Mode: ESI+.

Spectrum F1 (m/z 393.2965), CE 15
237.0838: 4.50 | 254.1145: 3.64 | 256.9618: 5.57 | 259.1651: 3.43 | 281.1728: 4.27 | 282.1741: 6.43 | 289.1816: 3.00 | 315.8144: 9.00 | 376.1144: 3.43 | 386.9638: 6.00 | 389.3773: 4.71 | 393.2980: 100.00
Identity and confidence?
Ion formula probably C22H42NaO4+. tR 10.7 min.

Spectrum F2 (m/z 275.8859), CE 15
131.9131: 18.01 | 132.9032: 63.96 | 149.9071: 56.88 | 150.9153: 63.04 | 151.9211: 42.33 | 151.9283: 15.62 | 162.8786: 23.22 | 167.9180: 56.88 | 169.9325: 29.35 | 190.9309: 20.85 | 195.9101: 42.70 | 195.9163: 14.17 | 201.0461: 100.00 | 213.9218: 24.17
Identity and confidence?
Reads as inorganic or metal-containing ion. This scan alone may not settle the call. tR 13.9 min.

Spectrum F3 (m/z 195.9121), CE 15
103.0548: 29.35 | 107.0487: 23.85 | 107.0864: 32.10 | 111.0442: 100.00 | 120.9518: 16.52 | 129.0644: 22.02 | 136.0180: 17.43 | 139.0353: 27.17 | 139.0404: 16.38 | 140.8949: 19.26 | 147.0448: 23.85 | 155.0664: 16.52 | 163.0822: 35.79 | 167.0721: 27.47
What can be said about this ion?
No confident match or formula. The spectrum may be mixed. tR 5.6 min.

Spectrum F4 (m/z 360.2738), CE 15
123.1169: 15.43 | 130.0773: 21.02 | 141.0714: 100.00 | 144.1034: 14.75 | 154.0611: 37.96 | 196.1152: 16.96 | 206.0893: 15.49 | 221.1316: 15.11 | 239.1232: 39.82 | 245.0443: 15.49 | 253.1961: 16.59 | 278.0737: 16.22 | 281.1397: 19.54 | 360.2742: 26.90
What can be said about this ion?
Fragments with one fitting formula: 144.1034 C7H14NO2+, 123.1169 C9H15+. tR 6.7 min.

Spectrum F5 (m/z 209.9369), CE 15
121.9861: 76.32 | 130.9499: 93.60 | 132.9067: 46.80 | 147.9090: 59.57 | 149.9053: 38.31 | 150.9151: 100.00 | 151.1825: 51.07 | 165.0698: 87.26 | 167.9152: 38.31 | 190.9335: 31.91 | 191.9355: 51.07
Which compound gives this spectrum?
Reads as inorganic or metal-containing ion. This scan alone may not settle the call. The spectrum may be mixed. tR 14.3 min.

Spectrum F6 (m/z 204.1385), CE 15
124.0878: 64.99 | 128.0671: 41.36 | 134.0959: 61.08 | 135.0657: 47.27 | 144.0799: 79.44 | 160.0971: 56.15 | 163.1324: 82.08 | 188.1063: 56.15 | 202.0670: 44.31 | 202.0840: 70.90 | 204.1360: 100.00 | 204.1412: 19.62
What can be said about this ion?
Ion formula probably C13H18NO+. This scan alone may not settle the call. tR 8.5 min.

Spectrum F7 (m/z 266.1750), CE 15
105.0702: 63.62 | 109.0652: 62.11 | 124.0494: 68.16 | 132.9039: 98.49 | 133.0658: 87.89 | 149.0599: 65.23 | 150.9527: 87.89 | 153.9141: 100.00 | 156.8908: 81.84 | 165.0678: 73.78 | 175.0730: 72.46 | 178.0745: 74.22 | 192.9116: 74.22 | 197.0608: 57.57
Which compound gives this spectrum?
Ion formula probably C15H24NO3+. Some main peaks are unassigned, so the spectrum may be mixed. tR 5.2 min.

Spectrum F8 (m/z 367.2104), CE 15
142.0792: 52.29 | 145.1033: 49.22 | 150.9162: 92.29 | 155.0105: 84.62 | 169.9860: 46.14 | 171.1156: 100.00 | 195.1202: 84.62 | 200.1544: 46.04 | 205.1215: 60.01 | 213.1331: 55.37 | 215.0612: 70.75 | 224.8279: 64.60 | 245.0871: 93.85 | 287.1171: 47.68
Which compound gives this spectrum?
Ion formula probably C20H31O6+. Some main peaks are unassigned, so the spectrum may be mixed. tR 5.4 min.

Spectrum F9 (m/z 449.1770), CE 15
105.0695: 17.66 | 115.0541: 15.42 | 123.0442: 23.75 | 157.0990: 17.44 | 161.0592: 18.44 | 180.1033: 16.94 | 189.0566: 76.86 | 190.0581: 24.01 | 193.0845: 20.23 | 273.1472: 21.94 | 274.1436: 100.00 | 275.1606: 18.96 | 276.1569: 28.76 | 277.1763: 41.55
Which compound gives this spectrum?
Mass differences fit C6H8O6 to 273.1472. Fragments with one fitting formula: 115.0541 C9H7+. tR 6.2 min.

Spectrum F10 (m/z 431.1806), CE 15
131.0713: 4.87 C6H11O3+ | 132.0809: 5.04 C9H10N+ | 133.0900: 9.49 | 146.0958: 4.70 C10H12N+ | 174.0912: 14.70 C11H12NO+ | 192.0994: 4.65 | 218.0809: 4.44 C12H12NO3+ | 232.0966: 4.86 C13H14NO3+ | 234.0756: 5.15 C12H12NO4+ | 246.0781: 26.66 C13H12NO4+ | 257.1134: 6.64 C11H17N2O5+ | 306.0966: 100.00 C15H16NO6+ | 307.0986: 8.57 | 307.1040: 10.63
Which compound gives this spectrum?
Ion formula probably C22H27N2O7+. This scan alone may not settle the call. tR 5.9 min.

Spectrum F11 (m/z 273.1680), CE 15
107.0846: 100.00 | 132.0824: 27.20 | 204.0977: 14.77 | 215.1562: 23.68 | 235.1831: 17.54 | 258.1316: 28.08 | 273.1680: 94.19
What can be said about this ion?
Tentative formulas, best first: C18H25S+ 0.23. tR 10.4 min.

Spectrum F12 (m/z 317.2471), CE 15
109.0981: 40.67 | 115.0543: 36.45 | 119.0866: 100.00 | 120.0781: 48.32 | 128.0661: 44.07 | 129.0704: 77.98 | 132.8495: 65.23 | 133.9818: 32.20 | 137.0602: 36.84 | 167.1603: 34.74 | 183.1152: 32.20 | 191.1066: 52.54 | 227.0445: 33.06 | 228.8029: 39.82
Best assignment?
Ion formula probably C21H33O2+. Some main peaks are unassigned, so the spectrum may be mixed. tR 6.6 min.

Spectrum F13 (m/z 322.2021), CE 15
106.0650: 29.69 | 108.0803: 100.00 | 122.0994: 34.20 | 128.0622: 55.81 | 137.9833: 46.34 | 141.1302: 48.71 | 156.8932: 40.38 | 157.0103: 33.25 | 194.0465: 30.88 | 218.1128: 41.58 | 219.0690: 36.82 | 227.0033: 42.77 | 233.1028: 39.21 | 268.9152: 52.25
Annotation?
Ion formula probably C15H32NO4S+. This spectrum alone may not be enough to confirm it. Some main peaks are unassigned, so the spectrum may be mixed. tR 5.2 min.

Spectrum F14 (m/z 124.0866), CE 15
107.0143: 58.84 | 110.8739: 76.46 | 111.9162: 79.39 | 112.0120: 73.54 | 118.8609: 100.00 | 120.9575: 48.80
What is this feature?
Ion formula probably C6H10N3+. Some main peaks are unassigned, so the spectrum may be mixed. The spectrum may be mixed. tR 8.1 min.

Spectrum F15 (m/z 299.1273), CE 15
103.0561: 12.79 | 105.0706: 22.60 C8H9+ | 107.0495: 100.00 C7H7O+ | 108.0527: 11.54 | 127.0562: 21.64 | 133.0641: 72.22 C9H9O+ | 134.0694: 13.31 | 145.0637: 22.44 C10H9O+ | 146.0711: 13.31 | 193.1010: 9.94 C15H13+ | 217.1028: 9.94 C17H13+ (CH6O4 lost) | 245.0979: 10.10 C18H13O+ (3 H2O lost) | 247.0766: 24.05 C17H11O2+ (CH8O2 lost) | 248.0811: 20.13
What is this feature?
Tentatively Enterolactone, O=C1OCC(Cc2cccc(O)c2)C1Cc1cccc(O)c1 or a related isomer (C18H18O4, [M+H]+). tR 5.3 min.
Candidates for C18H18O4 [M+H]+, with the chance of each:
  Enterolactone, O=C1OCC(Cc2cccc(O)c2)C1Cc1cccc(O)c1 0.32
  3,4-bis[(4-hydroxyphenyl)methyl]oxolan-2-one, O=C1OCC(Cc2ccc(O)cc2)C1Cc1ccc(O)cc1 0.08
  none of these 0.60

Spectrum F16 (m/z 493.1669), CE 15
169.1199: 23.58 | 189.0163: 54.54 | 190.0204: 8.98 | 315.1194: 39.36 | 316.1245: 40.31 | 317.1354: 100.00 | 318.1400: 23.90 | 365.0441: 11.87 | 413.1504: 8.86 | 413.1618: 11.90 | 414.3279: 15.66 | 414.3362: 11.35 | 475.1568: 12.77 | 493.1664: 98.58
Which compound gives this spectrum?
Mass differences fit H2O to 475.1568, C6H8O6 to 317.1354. tR 6.4 min.

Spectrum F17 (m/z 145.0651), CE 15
104.9543: 13.01 | 105.0688: 31.71 | 115.0543: 100.00 C9H7+ (CH2O lost) | 116.0565: 17.87 | 117.0666: 25.20 | 127.0539: 24.39 C10H7+ (H2O lost) | 128.0472: 11.38 | 128.0633: 16.20 | 129.0672: 13.51 | 129.0718: 24.30 | 130.0782: 43.90 | 131.0861: 13.54
What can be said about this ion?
C10H9O+; most likely C10H8O as [M+H]+. No structure assigned. tR 6.2 min.

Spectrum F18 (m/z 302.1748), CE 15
105.0702: 24.89 C8H9+ | 112.9892: 24.89 | 115.0552: 34.84 C9H7+ | 123.0437: 93.65 C7H7O2+ | 123.1167: 28.96 C9H15+ | 128.0649: 21.26 | 134.0963: 38.45 C9H12N+ | 144.1030: 47.97 C7H14NO2+ | 169.1002: 20.36 C13H13+ | 171.1132: 24.83 | 180.1030: 100.00 C10H14NO2+ | 182.1529: 23.99 C11H20NO+ | 184.0694: 24.89 | 247.0659: 22.62
Best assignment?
Ion formula probably C18H24NO3+. tR 6.5 min.

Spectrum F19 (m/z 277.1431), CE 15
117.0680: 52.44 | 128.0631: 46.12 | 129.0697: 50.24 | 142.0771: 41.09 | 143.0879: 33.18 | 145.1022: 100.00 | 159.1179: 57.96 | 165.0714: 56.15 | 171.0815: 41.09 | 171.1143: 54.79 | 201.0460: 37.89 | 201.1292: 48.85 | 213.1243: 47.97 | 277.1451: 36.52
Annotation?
The ion is C16H21O4+. Another ion of the same compound would help confirm this. Some main peaks are unassigned, so the spectrum may be mixed. tR 5.6 min.

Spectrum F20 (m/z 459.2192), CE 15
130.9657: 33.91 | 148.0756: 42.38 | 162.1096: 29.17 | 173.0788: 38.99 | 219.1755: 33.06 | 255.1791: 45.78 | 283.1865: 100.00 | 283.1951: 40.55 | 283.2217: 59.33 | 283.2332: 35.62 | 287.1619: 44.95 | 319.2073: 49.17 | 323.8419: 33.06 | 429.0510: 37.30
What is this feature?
Ion formula probably C20H36NaO10+. This scan alone may not settle the call. tR 6.7 min.

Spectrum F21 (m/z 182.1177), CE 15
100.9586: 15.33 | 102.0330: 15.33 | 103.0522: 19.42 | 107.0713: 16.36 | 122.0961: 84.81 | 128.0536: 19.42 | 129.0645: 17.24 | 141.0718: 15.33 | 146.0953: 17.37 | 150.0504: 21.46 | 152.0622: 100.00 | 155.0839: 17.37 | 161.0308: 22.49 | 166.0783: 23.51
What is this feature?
Ion formula probably C10H16NO2+. Some main peaks are unassigned, so the spectrum may be mixed. tR 6.6 min.

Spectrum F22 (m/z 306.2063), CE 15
116.0630: 22.52 | 120.0830: 17.52 | 121.0893: 19.19 | 122.0948: 28.37 | 133.1019: 46.29 C10H13+ | 138.0917: 23.78 C8H12NO+ | 146.1078: 17.52 | 166.0841: 19.19 | 177.0380: 24.19 | 180.1034: 100.00 C10H14NO2+ | 181.1043: 22.52 | 212.1198: 18.35 | 218.1023: 24.19 | 281.1565: 21.69
Annotation?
Ion formula probably C18H28NO3+. tR 6.8 min.

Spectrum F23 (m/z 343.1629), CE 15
103.0558: 51.27 | 117.0358: 48.75 | 119.0854: 100.00 C9H11+ | 121.0652: 39.99 C8H9O+ | 123.0450: 81.25 C7H7O2+ | 129.0719: 92.48 | 135.0772: 41.26 | 140.0158: 41.26 | 170.9759: 45.00 | 190.0542: 62.50 | 195.1194: 56.25 | 265.1613: 47.51 | 274.0920: 41.26 | 300.0651: 51.27
Annotation?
C17H24N2NaO4+; most likely C17H24N2O4 as [M+Na]+. No structure assigned. Another ion of the same compound would help confirm this. tR 6.1 min.

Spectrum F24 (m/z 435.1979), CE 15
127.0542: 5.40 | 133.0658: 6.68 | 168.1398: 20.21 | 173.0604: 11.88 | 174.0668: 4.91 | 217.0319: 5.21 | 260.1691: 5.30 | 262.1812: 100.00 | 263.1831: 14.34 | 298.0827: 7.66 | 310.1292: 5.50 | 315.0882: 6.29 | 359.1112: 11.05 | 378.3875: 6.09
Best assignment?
Fragments with one fitting formula: 168.1398 C10H18NO+, 127.0542 C10H7+. tR 6.1 min.

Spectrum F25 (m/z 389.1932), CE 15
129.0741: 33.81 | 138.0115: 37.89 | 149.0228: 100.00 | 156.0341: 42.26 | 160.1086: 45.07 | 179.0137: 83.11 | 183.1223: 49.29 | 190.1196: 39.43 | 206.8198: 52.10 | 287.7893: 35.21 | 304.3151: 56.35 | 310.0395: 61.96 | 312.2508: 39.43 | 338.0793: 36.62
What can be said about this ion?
Ion formula probably C20H30NaO6+. Another ion of the same compound would help confirm this. Some main peaks are unassigned, so the spectrum may be mixed. tR 5.4 min.

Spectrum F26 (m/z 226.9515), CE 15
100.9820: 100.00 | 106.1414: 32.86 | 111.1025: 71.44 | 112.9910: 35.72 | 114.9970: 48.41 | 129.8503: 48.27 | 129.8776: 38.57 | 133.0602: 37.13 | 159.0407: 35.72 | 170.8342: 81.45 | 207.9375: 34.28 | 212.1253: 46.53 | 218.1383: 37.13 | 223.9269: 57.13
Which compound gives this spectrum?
No annotation. tR 10.2 min.

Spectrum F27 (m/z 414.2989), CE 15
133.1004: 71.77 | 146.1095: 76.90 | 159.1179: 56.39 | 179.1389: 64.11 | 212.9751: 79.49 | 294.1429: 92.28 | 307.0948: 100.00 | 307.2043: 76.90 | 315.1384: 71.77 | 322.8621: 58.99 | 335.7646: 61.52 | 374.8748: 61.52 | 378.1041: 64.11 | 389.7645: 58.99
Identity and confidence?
Ion formula probably C26H40NO3+. This scan alone may not settle the call. Some main peaks are unassigned, so the spectrum may be mixed. tR 7.6 min.

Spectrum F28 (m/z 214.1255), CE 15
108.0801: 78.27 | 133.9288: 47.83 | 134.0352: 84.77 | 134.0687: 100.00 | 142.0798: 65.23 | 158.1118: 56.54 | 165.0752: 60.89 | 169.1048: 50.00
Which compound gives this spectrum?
Ion formula probably C11H20NOS+. This scan alone may not settle the call. Some main peaks are unassigned, so the spectrum may be mixed. tR 7.8 min.

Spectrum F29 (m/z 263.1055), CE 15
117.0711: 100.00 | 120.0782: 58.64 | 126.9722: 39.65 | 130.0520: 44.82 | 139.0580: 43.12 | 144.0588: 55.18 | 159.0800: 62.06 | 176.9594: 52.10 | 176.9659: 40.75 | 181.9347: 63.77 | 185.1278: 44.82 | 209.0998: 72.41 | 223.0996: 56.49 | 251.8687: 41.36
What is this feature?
Ion formula probably C18H15O2+. Another ion of the same compound would help confirm this. Some main peaks are unassigned, so the spectrum may be mixed. tR 5.5 min.

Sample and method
MS platform: Waters SYNAPT G2-S
